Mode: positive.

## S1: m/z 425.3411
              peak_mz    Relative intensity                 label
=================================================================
              69.0702                   963               C5H9+
              81.0700                  1551               C6H9+
              85.0285                  1356             C4H5O2+
              95.0854                  1852              C7H11+
             109.1011                  1506              C8H13+
             119.0855                   709              C9H11+
             123.1166                   732              C9H15+
             165.0909                  9999           C10H13O2+
             205.1223                   793           C13H17O2+
             425.3361                  1199 C29H45O2+ precursor
What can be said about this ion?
[M+H]+ of C29H44O2; a weak lead is alpha-Tocotrienol, CC(C)=CCCC(C)=CCCC(C)=CCCC1(C)CCc2c(C)c(O)c(C)c(C)c2O1 or something close to it. Likely class: Prenol lipids. Confidence 0.52. Elutes at 427 s.
Ranked candidates for C29H44O2 [M+H]+: alpha-Tocotrienol, CC(C)=CCCC(C)=CCCC(C)=CCCC1(C)CCc2c(C)c(O)c(C)c(C)c2O1 0.39 | C=CC(=C(C)CCC=C(C)CCCC(C)C)C1(C)CCc2c(C)c(O)c(C)c(C)c2O1 0.03 | none of these 0.58

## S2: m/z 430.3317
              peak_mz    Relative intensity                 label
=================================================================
              74.0239                  1283            C2H4NO2+
              81.0699                  1305               C6H9+
              97.1011                  1131              C7H13+
             120.0807                  9999             C8H10N+
             166.0534                  2253
             166.0857                  5556           C9H12NO2+
             264.2684                  3486            C18H34N+
             366.3021                  1954
             384.3252                  5776 C26H42NO+ (loss of CH2O2)
             430.3287                  3095 C27H44NO3+ precursor
Which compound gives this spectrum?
Likely formula C27H43NO3 ([M+H]+, ion C27H44NO3+). Likely class: Carboxylic acids and derivatives. Confidence 0.92. Elutes at 428 s.

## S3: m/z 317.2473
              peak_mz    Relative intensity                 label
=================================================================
              62.9821                  6171
              91.0541                  2602               C7H7+
              98.9842                  5595
             109.0283                  2763             C6H5O2+
             119.0854                  2113              C9H11+
             131.0854                  2456             C10H11+
             183.1163                  2077
             207.0053                  2386
             285.2214                  3415 C20H29O+ (loss of CH4O)
             317.2471                  9999 C21H33O2+ precursor
Best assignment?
Ion formula C21H33O2+; adduct and structure open. Confidence 1.00. Elutes at 429 s.

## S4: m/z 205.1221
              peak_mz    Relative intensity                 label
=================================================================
              95.0855                  1241              C7H11+
             113.9636                  6694
             121.1013                  1689
             131.9741                  3759
             135.1167                  1694
             149.0959                  1716 C10H13O+ (loss of C3H4O)
             149.1324                  1450 C11H17+ (loss of C2O2)
             187.1481                  1335
             190.0991                  1761          C12H14O2+•
             205.1222                  9999 C13H17O2+ precursor
Identity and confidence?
Likely formula C13H16O2 ([M+H]+, ion C13H17O2+). A better scan would help confirm this. Confidence 0.91. Elutes at 429 s.
Ranked candidates for C13H16O2 [M+H]+: 2,5,7,8-tetramethyl-2H-chromen-6-ol, Cc1c(C)c2c(c(C)c1O)C=CC(C)O2 0.39 | 2,2,3,5,6-pentamethyl-1-benzofuran-4-one, CC1=C(C)C(=O)C2=C(C)C(C)(C)OC2=C1 0.03 | none of these 0.58

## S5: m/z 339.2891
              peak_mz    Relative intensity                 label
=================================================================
              67.0545                  5229               C5H7+
              69.0702                  6318               C5H9+
              81.0700                  7846               C6H9+
              83.0856                  5615              C6H11+
              95.0855                  8710              C7H11+
              97.1012                  5541              C7H13+
             109.1011                  5336              C8H13+
             121.1011                  5615
             293.2108                  9999
             339.2910                  5742 C21H39O3+ precursor
What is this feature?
Ion formula C21H39O3+; adduct and structure open. Likely class: Glycerolipids. Confidence 1.00. Elutes at 432 s.

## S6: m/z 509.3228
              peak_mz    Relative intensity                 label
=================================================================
              69.0701                   597               C5H9+
              81.0700                   917               C6H9+
              83.0856                   594              C6H11+
              95.0854                  1135              C7H11+
              97.1012                   659              C7H13+
              98.9841                  5688              H4O4P+
             109.1011                   690              C8H13+
             155.0103                  9999            C3H8O5P+
             173.0208                  1979           C3H10O6P+
             229.0469                  1120           C6H14O7P+
Best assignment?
Tentatively the lipid LPG O-19:2 (C25H49O8P, [M+H]+). Confidence 0.57. Elutes at 432 s.

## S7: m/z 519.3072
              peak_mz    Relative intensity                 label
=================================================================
              57.0704                  1800               C4H9+
              71.0494                  1997              C4H7O+
              71.0857                  1665              C5H11+
              95.0854                  1806              C7H11+
              98.9841                  2196
             136.9997                  2243
             155.0103                  9999
             207.0416                  4287
             211.0365                  2522
             519.3141                  3886
What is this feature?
Ion formula probably C24H49NaO8P+. A better scan would help confirm this. Confidence 0.72. Elutes at 433 s.

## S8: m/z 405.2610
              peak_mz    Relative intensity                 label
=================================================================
              81.0700                  2099               C6H9+
              95.0855                  3129              C7H11+
             109.1011                  3126              C8H13+
             201.1637                  6365             C15H21+
             215.1799                  1570             C16H23+
             241.1952                  2082
             289.2138                  1867         C17H30NaO2+
             307.2825                  2199
             317.2082                  7965 C18H30NaO3+ (loss of C4H8O2)
             405.2593                  9999 C22H38NaO5+ precursor
Which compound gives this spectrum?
Likely formula C22H38O5 ([M+Na]+, ion C22H38NaO5+). Confidence 0.78. Elutes at 435 s.

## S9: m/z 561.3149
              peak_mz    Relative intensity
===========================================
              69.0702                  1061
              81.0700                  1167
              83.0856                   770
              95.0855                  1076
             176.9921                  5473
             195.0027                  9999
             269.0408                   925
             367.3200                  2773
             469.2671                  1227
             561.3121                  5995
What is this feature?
Small ions: 95.0855 C7H11+, 83.0856 C6H11+, 81.0700 C6H9+, 69.0702 C5H9+. Elutes at 435 s.

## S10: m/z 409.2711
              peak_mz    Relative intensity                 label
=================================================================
              57.0339                   984              C3H5O+
              57.0703                   781               C4H9+
              69.0701                  1086               C5H9+
              71.0858                   738              C5H11+
              81.0700                   613               C6H9+
              83.0856                  1290              C6H11+
              95.0855                   688              C7H11+
              97.1012                  1110              C7H13+
             112.9997                  7558             CH6O4P+
             169.0259                  9999           C4H10O5P+
Best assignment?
Likely formula C20H41O6P ([M+H]+, ion C20H42O6P+). Confidence 0.90. Elutes at 435 s.
Ranked candidates for C20H41O6P [M+H]+: CCCCCCCCCCCCCCCC1OCC(COP(=O)(O)OC)O1 (in silico) 0.19 | none of these 0.81

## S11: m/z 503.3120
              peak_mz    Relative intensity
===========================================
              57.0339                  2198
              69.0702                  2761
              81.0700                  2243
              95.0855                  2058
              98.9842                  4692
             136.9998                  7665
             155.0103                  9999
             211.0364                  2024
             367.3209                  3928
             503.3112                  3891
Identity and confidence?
Tentative formulas, best first: C26H48O7P+ (97% of fragment height). Small ions: 95.0855 C7H11+, 81.0700 C6H9+, 69.0702 C5H9+, 57.0339 C3H5O+. Elutes at 436 s.

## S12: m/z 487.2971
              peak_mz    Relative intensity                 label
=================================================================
              57.0704                  3359               C4H9+
             263.0465                  3108          C13H12O4P+
             319.1091                  4907          C17H20O4P+
             375.1717                  9999          C21H28O4P+
             431.2341                  1910 C25H36O4P+ (loss of C4H8)
Which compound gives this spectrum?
Tentatively CC(C)(C)c1cc2c(c(C(C)(C)C)c1)OP(=O)(O)Oc1c(cc(C(C)(C)C)cc1C(C)(C)C)C2 (C29H43O4P, [M+H]+). Likely class: Organic phosphoric acids and derivatives. Confidence 0.54. Elutes at 436 s.
Ranked candidates for C29H43O4P [M+H]+: CC(C)(C)c1cc2c(c(C(C)(C)C)c1)OP(=O)(O)Oc1c(cc(C(C)(C)C)cc1C(C)(C)C)C2 0.54 | CC(C)(C)c1ccc2c(C(C)(C)C)c1Cc1c(C(C)(C)C)ccc(c1C(C)(C)C)OP(=O)(O)O2 0.04 | COP1(=O)Oc2c(cc(C(C)(C)C)cc2C(C)(C)C)-c2cc(C(C)(C)C)cc(C(C)(C)C)c2O1 0.04 | CC(C)(C)c1cc2c(c(C(C)(C)C)c1)Cc1c(cc(C(C)(C)C)cc1C(C)(C)C)OP(=O)(O)O2 0.04 | none of these 0.34

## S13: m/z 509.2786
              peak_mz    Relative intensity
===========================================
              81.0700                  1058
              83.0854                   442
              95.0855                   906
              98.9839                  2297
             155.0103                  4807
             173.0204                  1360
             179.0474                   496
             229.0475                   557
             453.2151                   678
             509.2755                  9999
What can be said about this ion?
Tentative formulas, best first: C24H47O7P2+ (80% of fragment height). Neutral losses: C4H8 to 453.2151. Small ions: 95.0855 C7H11+, 83.0854 C6H11+, 81.0700 C6H9+. Elutes at 437 s.

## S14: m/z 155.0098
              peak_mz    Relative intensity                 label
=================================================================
              57.0339                  1179 C3H5O+ (loss of H3PO4)
              72.9374                  1029
              81.0700                  1366
              90.9477                   482
              95.0855                  2180
              98.9841                  9999 H4O4P+ (loss of C3H4O)
             113.9636                  1888
             123.0804                   699
             131.9742                   826
             155.0103                  3449  C3H8O5P+ precursor
Which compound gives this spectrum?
Ion formula probably C3H8O5P+. A better scan would help confirm this. Confidence 0.88. Elutes at 438 s.
Ranked candidates: Glycerol 3-phosphate, O=P(O)(O)OCC(O)CO as [M+H-H2O]+ 0.30 | glycerol 1,2-cyclic phosphate, O=P1(O)OCC(CO)O1 as [M+H]+ 0.03 | none of these 0.67

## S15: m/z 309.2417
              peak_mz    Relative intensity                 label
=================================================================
              67.0545                  3139               C5H7+
              71.0858                  4919              C5H11+
              81.0700                  4047               C6H9+
              93.0698                  4253               C7H9+
              99.0804                  4401             C6H11O+
             107.0854                  3510              C8H11+
             135.1166                  2802
             151.1116                  4379            C10H15O+
             179.1429                  4643            C12H19O+
             277.2159                  9999 C18H29O2+ (loss of CH4O)
Annotation?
Tentatively the lipid FA 18:3;O methyl ester (C19H32O3, [M+H]+). Confidence 0.63. Elutes at 439 s.

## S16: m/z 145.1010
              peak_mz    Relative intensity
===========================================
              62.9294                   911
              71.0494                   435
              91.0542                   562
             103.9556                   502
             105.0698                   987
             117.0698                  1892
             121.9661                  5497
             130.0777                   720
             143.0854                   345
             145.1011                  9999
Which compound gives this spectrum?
Ion formula C11H13+; adduct and structure open. Elutes at 440 s.

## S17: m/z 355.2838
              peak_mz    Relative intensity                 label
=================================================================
              67.0546                  4990               C5H7+
              69.0702                  4948               C5H9+
              81.0700                  9394               C6H9+
              83.0856                  5029              C6H11+
              95.0855                  9999              C7H11+
              97.1012                  3967              C7H13+
             109.1011                  6215              C8H13+
             121.1011                  4262
             245.2263                  6523             C18H29+
             263.2368                  6132 C18H31O+ (loss of C3H8O3)
Annotation?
Likely formula C21H38O4 ([M+H]+, ion C21H39O4+). Confidence 0.97. Elutes at 441 s.

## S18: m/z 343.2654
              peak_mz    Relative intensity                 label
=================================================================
              67.0545                  1665               C5H7+
              81.0700                  3120               C6H9+
              83.0856                  1659              C6H11+
              95.0855                  3593              C7H11+
             109.1012                  2087              C8H13+
             121.1011                  1761
             131.0855                  1998             C10H11+
             145.1012                  1582             C11H13+
             279.2681                  9999
             343.2624                  5517 C23H35O2+ precursor
Best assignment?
Ion formula probably C23H35O2+. Confidence 0.80. Elutes at 444 s.

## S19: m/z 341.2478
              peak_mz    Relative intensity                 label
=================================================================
              57.0704                  4091               C4H9+
              67.0545                  2573               C5H7+
              71.0858                  3474              C5H11+
              81.0700                  4038               C6H9+
              85.1012                  2539              C6H13+
              95.0854                  5180              C7H11+
             109.1011                  3625              C8H13+
             117.0698                  3708               C9H9+
             309.2205                  2807 C22H29O+ (loss of CH4O)
             341.2469                  9999 C23H33O2+ precursor
What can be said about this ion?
Ion formula probably C23H33O2+. Confidence 0.57. Elutes at 444 s.

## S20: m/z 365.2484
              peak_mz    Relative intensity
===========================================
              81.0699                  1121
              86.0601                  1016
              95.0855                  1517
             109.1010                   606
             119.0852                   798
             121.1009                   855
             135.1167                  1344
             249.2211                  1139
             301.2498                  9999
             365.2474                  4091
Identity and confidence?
Small ions: 119.0852 C9H11+, 109.1010 C8H13+, 95.0855 C7H11+, 86.0601 C4H8NO+, 81.0699 C6H9+. Elutes at 445 s.

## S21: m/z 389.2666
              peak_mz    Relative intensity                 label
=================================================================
              81.0698                   343               C6H9+
              86.0601                  1249
              95.0857                   339              C7H11+
             107.0853                   303              C8H11+
             119.0859                   305              C9H11+
             131.0854                   343             C10H11+
             157.1012                   645             C12H13+
             159.1170                   274             C12H15+
             223.1476                   384
             389.2667                  9999 C22H38NaO4+ precursor
Identity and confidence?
Ion formula C22H38NaO4+; adduct and structure open. Another ion of the same compound would help confirm this. Confidence 0.97. Elutes at 447 s.

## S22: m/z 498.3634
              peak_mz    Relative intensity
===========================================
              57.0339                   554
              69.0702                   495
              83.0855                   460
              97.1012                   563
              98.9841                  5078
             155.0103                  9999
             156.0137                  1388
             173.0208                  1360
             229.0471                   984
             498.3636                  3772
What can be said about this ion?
Small ions: 97.1012 C7H13+, 57.0339 C3H5O+. Elutes at 449 s.

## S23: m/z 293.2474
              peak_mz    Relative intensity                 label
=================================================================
              67.0545                  6313               C5H7+
              69.0701                  1672               C5H9+
              81.0700                  9999               C6H9+
              93.0699                  1644               C7H9+
              95.0855                  9872              C7H11+
             109.1011                  5239              C8H13+
             121.1011                  1629
             123.1166                  3088              C9H15+
             135.1167                  1604
             293.2469                  2617 C19H33O2+ precursor
What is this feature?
Tentatively the lipid FA 18:3 methyl ester (C19H32O2, [M+H]+). Confidence 0.59. Elutes at 449 s.

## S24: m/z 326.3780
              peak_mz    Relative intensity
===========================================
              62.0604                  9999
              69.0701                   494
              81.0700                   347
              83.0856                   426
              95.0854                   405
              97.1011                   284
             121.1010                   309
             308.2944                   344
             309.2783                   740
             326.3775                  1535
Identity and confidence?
Ion formula C22H48N+; adduct and structure open. A better scan would help confirm this. Some main peaks are unassigned, so the spectrum may be mixed. Elutes at 451 s.

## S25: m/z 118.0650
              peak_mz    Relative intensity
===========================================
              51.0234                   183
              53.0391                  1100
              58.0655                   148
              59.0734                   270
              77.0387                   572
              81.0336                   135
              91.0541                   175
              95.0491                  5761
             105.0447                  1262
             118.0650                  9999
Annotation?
Ion formula probably C8H8N+. Elutes at 451 s.

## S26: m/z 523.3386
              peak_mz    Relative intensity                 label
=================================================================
              67.0545                   447               C5H7+
              81.0700                   953               C6H9+
              83.0856                   539              C6H11+
              95.0855                   959              C7H11+
              97.1012                   442              C7H13+
              98.9841                  5317              H4O4P+
             109.1011                   639              C8H13+
             155.0102                  9999            C3H8O5P+
             173.0208                  2085           C3H10O6P+
             229.0470                  1271           C6H14O7P+
Identity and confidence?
Ion formula probably C26H52O8P+. Likely class: Glycerophospholipids. Confidence 0.74. Elutes at 453 s.

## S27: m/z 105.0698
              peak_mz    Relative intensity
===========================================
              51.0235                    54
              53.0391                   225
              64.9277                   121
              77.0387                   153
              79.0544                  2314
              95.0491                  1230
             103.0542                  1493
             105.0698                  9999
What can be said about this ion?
Ion formula C8H9+; adduct and structure open. Elutes at 454 s.

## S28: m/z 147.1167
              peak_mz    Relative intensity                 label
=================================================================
              64.9276                  1544
              67.0546                   757 C5H7+ (loss of C6H8)
              79.0544                  1002 C6H7+ (loss of C5H8)
              81.0700                   846 C6H9+ (loss of C5H6)
              91.0542                  9023 C7H7+ (loss of C4H8)
             105.0698                  9999 C8H9+ (loss of C3H6)
             105.9537                   846
             119.0854                  5278 C9H11+ (loss of C2H4)
             123.9642                  9296
             147.1166                  9970
Best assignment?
Ion formula probably C11H15+. Confidence 0.89. Elutes at 455 s.

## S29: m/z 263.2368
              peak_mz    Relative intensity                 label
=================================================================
              67.0545                  2925               C5H7+
              81.0700                  5063               C6H9+
              95.0854                  4968              C7H11+
             109.1011                  3278              C8H13+
             121.1010                  2065
             123.1167                  1739              C9H15+
             133.1011                  2339
             147.1167                  1915
             245.2262                  5717 C18H29+ (loss of H2O)
             263.2367                  9999  C18H31O+ precursor
Best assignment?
Ion formula C18H31O+; adduct and structure open. Likely class: Fatty Acyls. Confidence 1.00. Elutes at 457 s.

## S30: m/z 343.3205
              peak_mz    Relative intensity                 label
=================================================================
              57.0340                  6469              C3H5O+
              69.0701                  2785               C5H9+
              75.0443                  9999             C3H7O2+
              81.0700                  1618               C6H9+
              83.0856                  1844              C6H11+
              95.0852                  2060              C7H11+
              97.1011                  2451              C7H13+
             109.1011                  1589              C8H13+
             121.1011                  2036
             147.1165                  1802
Annotation?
Tentatively the lipid MG O-18:1 (C21H42O3, [M+H]+). Confidence 0.57. Elutes at 462 s.

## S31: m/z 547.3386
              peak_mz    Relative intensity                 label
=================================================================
              71.0494                  2135              C4H7O+
              81.0700                  2688               C6H9+
              95.0855                  3108              C7H11+
              98.9842                  1810              H4O4P+
             136.9996                  3127            C3H6O4P+
             145.0858                  5390            C7H13O3+
             155.0103                  9999            C3H8O5P+
             193.0258                  1750           C6H10O5P+
             211.0364                  1922           C6H12O6P+
             281.0781                  8090          C10H18O7P+
What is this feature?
Ion formula probably C28H52O8P+. Likely class: Glycerophospholipids. Confidence 0.87. Elutes at 463 s.

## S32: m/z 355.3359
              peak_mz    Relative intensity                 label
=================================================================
              81.0700                  3737               C6H9+
              83.0856                  2055              C6H11+
              90.0550                  1903
              95.0855                  4399              C7H11+
             107.0856                  2119              C8H11+
             109.1011                  3386              C8H13+
             123.1167                  2042              C9H15+
             135.1170                  2590
             149.1323                  2106             C11H17+
             355.3352                  9999   C26H43+ precursor
Which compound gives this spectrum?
Ion formula probably C26H43+. Confidence 0.50. Elutes at 464 s.

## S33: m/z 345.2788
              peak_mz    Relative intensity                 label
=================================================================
              81.0699                  2649               C6H9+
              91.0542                  2261               C7H7+
              95.0855                  2654              C7H11+
             105.0699                  2861               C8H9+
             119.0855                  2536              C9H11+
             133.1009                  2046
             147.1165                  2131
             161.1327                  1866             C12H17+
             175.1481                  2138             C13H19+
             345.2784                  9999 C23H37O2+ precursor
What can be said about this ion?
Tentatively the lipid FA 22:4;O methyl ester (C23H38O3, [M+H-H2O]+). Confidence 0.57. Elutes at 464 s.

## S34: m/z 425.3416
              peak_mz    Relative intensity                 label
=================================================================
              69.0702                  3291               C5H9+
              81.0700                  4401               C6H9+
              95.0855                  6000              C7H11+
             107.0854                  2827              C8H11+
             109.1011                  5683              C8H13+
             121.1013                  2396
             123.1168                  3410              C9H15+
             135.1168                  2719
             165.0910                  9999           C10H13O2+
             425.3383                  2810 C29H45O2+ precursor
What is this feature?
[M+H]+ of C29H44O2; a weak lead is alpha-Tocotrienol, CC(C)=CCCC(C)=CCCC(C)=CCCC1(C)CCc2c(C)c(O)c(C)c(C)c2O1 or something close to it. Likely class: Prenol lipids. Confidence 0.51. Elutes at 467 s.
Ranked candidates: alpha-Tocotrienol, CC(C)=CCCC(C)=CCCC(C)=CCCC1(C)CCc2c(C)c(O)c(C)c(C)c2O1 as [M+H]+ 0.44 | C=C(CCC=C(C)CCC=C(C)CCC=C(C)C)CCc1c(C)c(O)c(C)c(C)c1O as [M+H]+ 0.07 | CC(C)=CCCC(C)=CCCC(C)=CCCC(C)(O)CCc1c(C)c(O)c(C)c(C)c1O as [M+H-H2O]+ 0.05 | C=CC(=C(C)CCC=C(C)CCCC(C)C)C1(C)CCc2c(C)c(O)c(C)c(C)c2O1 as [M+H]+ 0.04 | CC(C)=CCCC(C)=CCCC(C)=CCCC(C)(O)CCc1c(C)c(C)c(O)c(O)c1C as [M+H-H2O]+ 0.04 | none of these 0.36

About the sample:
Source given for the study: environmental samples
Mass spectrometer: Q Exactive
Preparation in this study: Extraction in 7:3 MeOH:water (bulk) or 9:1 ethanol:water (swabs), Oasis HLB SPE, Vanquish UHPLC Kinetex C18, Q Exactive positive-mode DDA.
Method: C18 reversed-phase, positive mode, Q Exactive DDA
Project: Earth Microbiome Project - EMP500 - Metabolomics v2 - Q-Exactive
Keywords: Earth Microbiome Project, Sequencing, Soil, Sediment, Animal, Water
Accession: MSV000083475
